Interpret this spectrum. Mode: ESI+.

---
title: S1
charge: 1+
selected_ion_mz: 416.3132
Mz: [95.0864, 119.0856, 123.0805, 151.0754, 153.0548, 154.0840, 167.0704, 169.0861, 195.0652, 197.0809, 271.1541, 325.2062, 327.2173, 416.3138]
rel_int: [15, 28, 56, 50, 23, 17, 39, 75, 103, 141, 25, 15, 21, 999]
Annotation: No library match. No confident formula. By mass alone: 119.0856 C9H11+, 95.0864 C7H11+. Eluted at 340 s.

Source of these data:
Organism: Zea mays with Bacillus subtilis
Instrument: Q-Exactive
Preparation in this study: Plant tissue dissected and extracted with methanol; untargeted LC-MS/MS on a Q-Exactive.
Treatment: Bacillus subtilis inoculation
Material: corn plant tissue
Extract: methanol
Project: Corn-Bacillus Interaction V
Accession: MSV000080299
